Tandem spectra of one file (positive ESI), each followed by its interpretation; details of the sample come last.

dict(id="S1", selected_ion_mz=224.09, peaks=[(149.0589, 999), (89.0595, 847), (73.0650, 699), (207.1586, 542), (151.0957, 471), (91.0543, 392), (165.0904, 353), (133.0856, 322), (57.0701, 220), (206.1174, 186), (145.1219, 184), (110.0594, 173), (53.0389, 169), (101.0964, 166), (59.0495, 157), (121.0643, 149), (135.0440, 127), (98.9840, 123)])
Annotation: By mass alone: 145.1219 C8H17O2+, 133.0856 C6H13O3+, 121.0643 C8H9O+, 101.0964 C6H13O+, 91.0543 C7H7+, 89.0595 C4H9O2+, 73.0650 C4H9O+, 59.0495 C3H7O+, 57.0701 C4H9+, 53.0389 C4H5+. Often a marker: 133.0856 (polyethylene glycol unit), 91.0543 (benzyl or tropylium), 89.0595 (polyethylene glycol unit); isomers are possible. No confident formula. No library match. Eluted at 4.1 min.

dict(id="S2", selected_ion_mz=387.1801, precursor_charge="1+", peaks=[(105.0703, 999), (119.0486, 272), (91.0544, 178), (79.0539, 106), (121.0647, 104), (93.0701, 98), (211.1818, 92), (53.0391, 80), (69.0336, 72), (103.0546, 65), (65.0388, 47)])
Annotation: By mass alone: 121.0647 C8H9O+, 105.0703 C8H9+, 103.0546 C8H7+, 93.0701 C7H9+, 91.0544 C7H7+, 79.0539 C6H7+, 69.0336 C4H5O+. Often a marker: 91.0544 (benzyl or tropylium); isomers are possible. No confident formula. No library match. Eluted at 4.1 min.

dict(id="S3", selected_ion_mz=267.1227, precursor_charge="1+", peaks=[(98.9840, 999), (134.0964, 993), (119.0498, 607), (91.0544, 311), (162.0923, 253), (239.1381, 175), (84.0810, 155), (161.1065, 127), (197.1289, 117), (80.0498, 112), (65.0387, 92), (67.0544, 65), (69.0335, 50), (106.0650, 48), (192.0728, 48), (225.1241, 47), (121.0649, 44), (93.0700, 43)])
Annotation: By mass alone: 134.0964 C9H12N+, 91.0544 C7H7+, 84.0810 C5H10N+, 80.0498 C5H6N+, 67.0544 C5H7+, 65.0387 C5H5+. Often a marker: 91.0544 (benzyl or tropylium), 84.0810 (lysine or pipecolate immonium); isomers are possible. No confident formula. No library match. Eluted at 4.1 min.

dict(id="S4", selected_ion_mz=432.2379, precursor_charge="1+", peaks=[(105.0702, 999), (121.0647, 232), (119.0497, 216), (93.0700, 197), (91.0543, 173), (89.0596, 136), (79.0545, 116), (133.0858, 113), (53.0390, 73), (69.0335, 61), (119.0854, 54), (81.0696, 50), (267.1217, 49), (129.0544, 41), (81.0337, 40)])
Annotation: By mass alone: 133.0858 C6H13O3+, 121.0647 C8H9O+, 119.0854 C9H11+, 105.0702 C8H9+, 93.0700 C7H9+, 91.0543 C7H7+, 89.0596 C4H9O2+, 81.0696 C6H9+, 79.0545 C6H7+, 69.0335 C4H5O+, 53.0390 C4H5+. Often a marker: 91.0543 (benzyl or tropylium); isomers are possible. No confident formula. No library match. Eluted at 4.1 min.

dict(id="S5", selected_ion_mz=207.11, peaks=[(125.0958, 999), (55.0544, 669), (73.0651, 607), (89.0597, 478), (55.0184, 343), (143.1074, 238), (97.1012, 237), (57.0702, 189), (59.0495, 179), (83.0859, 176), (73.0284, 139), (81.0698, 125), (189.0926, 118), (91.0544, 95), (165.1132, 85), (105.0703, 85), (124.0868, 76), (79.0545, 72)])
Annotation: By mass alone: 165.1132 C8H13N4+, 125.0958 C8H13O+, 97.1012 C7H13+, 89.0597 C4H9O2+, 83.0859 C6H11+, 81.0698 C6H9+, 79.0545 C6H7+, 73.0651 C4H9O+, 73.0284 C3H5O2+, 59.0495 C3H7O+, 57.0702 C4H9+, 55.0544 C4H7+. Often a marker: 89.0597 (polyethylene glycol unit); isomers are possible. No confident formula. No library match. Eluted at 4.1 min.

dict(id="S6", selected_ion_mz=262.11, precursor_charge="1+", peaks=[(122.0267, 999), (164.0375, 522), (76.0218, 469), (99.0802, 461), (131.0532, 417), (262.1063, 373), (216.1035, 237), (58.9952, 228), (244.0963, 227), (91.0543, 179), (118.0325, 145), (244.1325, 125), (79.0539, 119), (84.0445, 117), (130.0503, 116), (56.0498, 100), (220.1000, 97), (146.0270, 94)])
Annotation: By mass alone: 130.0503 C5H8NO3+, 99.0802 C6H11O+, 91.0543 C7H7+, 84.0445 C4H6NO+, 79.0539 C6H7+, 56.0498 C3H6N+. Often a marker: 91.0543 (benzyl or tropylium); isomers are possible. No confident formula. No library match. Eluted at 4.1 min.

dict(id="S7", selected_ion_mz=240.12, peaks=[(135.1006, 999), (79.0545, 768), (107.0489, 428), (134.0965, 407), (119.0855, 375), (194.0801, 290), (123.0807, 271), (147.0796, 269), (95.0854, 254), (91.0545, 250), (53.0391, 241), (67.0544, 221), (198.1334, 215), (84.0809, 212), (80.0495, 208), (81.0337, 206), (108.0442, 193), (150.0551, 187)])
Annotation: By mass alone: 95.0854 C7H11+, 84.0809 C5H10N+, 67.0544 C5H7+. Often a marker: 84.0809 (lysine or pipecolate immonium); isomers are possible. No confident formula. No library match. Eluted at 4.1 min.

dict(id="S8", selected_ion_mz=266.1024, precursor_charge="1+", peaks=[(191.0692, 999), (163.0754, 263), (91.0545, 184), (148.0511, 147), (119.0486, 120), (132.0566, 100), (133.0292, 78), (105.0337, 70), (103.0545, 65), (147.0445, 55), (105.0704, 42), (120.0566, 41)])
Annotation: By mass alone: 103.0545 C8H7+, 91.0545 C7H7+. Often a marker: 91.0545 (benzyl or tropylium); isomers are possible. No confident formula. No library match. Eluted at 4.1 min.

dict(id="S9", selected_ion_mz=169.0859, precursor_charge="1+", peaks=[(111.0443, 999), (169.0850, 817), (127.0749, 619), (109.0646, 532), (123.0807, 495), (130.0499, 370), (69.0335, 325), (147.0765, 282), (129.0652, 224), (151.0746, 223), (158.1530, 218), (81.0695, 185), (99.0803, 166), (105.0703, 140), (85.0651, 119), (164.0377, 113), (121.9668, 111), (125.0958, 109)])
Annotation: By mass alone: 125.0958 C8H13O+, 123.0807 C8H11O+, 111.0443 C6H7O2+, 109.0646 C7H9O+, 105.0703 C8H9+, 99.0803 C6H11O+, 85.0651 C5H9O+, 81.0695 C6H9+, 69.0335 C4H5O+. No confident formula. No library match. Eluted at 4.1 min.

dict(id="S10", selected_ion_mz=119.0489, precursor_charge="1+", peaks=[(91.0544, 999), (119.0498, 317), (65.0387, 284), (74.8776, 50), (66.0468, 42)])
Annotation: By mass alone: 91.0544 C7H7+, 65.0387 C5H5+. Often a marker: 91.0544 (benzyl or tropylium); isomers are possible. No confident formula. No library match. Eluted at 4.1 min.

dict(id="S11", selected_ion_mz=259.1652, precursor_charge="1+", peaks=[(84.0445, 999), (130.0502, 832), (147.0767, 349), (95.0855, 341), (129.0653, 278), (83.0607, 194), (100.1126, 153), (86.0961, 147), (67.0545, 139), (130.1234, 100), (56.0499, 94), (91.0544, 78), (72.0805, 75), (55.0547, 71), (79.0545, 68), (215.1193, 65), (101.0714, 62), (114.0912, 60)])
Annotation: By mass alone: 147.0767 C5H11N2O3+, 130.0502 C5H8NO3+, 114.0912 C6H12NO+, 101.0714 C4H9N2O+, 95.0855 C7H11+, 91.0544 C7H7+, 86.0961 C5H12N+, 84.0445 C4H6NO+, 83.0607 C4H7N2+, 79.0545 C6H7+, 72.0805 C4H10N+, 67.0545 C5H7+, 56.0499 C3H6N+. Often a marker: 84.0445 (glutamate or glutamine fragment); isomers are possible. No confident formula. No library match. Eluted at 4.1 min.

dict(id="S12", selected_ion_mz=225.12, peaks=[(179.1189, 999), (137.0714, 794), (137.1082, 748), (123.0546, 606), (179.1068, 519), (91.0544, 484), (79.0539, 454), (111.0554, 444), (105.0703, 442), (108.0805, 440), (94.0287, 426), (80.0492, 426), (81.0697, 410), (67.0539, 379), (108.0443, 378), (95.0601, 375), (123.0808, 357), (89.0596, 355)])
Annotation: By mass alone: 89.0596 C4H9O2+, 81.0697 C6H9+, 67.0539 C5H7+. Often a marker: 89.0596 (polyethylene glycol unit); isomers are possible. No confident formula. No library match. Eluted at 4.1 min.

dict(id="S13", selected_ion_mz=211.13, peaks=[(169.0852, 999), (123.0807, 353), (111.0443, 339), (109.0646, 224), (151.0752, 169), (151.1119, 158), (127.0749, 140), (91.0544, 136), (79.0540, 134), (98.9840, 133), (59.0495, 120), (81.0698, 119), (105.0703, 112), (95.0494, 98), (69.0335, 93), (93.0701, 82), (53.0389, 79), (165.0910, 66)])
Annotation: By mass alone: 165.0910 C10H13O2+, 151.0752 C9H11O2+, 59.0495 C3H7O+. No confident formula. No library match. Eluted at 4.1 min.

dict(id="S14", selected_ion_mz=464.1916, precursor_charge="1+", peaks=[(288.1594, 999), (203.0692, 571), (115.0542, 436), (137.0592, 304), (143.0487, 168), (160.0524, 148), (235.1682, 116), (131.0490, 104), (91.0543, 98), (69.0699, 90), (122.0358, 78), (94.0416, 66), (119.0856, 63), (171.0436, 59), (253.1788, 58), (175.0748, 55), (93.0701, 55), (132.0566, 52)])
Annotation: By mass alone: 143.0487 C10H7O+, 119.0856 C9H11+, 115.0542 C9H7+, 93.0701 C7H9+, 91.0543 C7H7+, 69.0699 C5H9+. No confident formula. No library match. Eluted at 4.1 min.

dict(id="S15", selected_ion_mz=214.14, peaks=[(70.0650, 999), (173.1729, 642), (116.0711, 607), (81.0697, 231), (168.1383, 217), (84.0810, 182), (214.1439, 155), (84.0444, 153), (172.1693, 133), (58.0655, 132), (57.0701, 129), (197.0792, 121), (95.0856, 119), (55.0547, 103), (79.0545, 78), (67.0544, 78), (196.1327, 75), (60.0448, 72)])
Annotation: By mass alone: 60.0448 C2H6NO+, 58.0655 C3H8N+, 57.0701 C4H9+. No confident formula. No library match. Eluted at 4.1 min.

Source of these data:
Species: Homo sapiens
Mass spectrometer: Q Exactive
Sample metadata: material: urine; extract: chloroform/methanol/water (1:3:1); method: pHILIC, Q Exactive, positive mode MS/MS; smoking: Smoker; clinical group: resistant hypertension patients
Project: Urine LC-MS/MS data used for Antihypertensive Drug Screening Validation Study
